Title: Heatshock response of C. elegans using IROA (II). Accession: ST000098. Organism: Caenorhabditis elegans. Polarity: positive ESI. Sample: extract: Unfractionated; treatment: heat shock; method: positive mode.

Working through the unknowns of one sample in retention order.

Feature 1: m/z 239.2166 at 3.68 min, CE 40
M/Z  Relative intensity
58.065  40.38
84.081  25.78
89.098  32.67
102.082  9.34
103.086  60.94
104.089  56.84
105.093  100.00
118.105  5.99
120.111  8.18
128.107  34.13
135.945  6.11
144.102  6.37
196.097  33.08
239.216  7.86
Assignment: Not annotated.

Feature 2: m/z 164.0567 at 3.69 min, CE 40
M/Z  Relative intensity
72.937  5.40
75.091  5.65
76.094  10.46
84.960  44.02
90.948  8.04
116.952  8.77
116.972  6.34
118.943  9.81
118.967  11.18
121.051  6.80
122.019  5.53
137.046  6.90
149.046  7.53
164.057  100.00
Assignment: Precursor loses HCN to 137.046, HNCO to 121.051. Fragments with one fitting formula: 149.046 C6H5N4O+, 137.046 C5H5N4O+, 121.051 C5H5N4+.

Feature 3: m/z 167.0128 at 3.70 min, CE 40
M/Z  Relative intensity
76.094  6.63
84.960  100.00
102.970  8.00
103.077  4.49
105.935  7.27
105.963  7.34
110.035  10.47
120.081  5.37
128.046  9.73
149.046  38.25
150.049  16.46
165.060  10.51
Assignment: Unassigned.

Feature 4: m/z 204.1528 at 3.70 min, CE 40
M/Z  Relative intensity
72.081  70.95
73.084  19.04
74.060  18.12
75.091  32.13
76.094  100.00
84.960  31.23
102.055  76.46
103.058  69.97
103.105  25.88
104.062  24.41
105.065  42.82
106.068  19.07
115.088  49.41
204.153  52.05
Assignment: Fragments with one fitting formula: 72.081 C4H10N+.

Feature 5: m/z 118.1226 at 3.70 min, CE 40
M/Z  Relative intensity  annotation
56.942  5.30
58.065  10.69  C3H8N+
59.073  11.36
70.065  20.06  C4H8N+
71.069  9.60
72.072  3.89
72.081  23.24  C4H10N+
72.937  3.66
74.096  5.03  C4H12N+
74.953  3.31
90.948  3.23
100.112  30.22  C6H14N+
116.071  4.81
118.123  100.00  precursor
Assignment: Likely N,N-Diethylethanolamine, CCN(CC)CCO or a close isomer (C6H15NO, [M+H]+). Class: Organonitrogen compounds. The spectrum may be mixed.
Structure candidates for C6H15NO [M+H]+, most likely first: N,N-Diethylethanolamine, CCN(CC)CCO: 0.42; none of these: 0.58

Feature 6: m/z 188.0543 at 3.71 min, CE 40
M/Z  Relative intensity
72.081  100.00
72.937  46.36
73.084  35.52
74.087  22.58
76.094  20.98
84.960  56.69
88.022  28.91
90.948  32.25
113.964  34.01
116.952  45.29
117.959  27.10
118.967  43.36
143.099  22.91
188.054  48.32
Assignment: Unassigned.

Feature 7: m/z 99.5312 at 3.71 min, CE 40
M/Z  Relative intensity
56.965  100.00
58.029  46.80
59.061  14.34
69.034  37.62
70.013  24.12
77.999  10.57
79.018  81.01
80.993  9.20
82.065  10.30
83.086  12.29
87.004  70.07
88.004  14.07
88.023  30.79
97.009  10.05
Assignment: No confident match or formula. The spectrum may be mixed.

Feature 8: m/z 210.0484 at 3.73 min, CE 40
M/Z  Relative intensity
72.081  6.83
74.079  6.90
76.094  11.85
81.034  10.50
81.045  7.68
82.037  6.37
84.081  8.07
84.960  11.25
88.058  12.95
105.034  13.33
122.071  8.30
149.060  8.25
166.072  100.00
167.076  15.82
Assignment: Fragments with one fitting formula: 81.045 C4H5N2+.
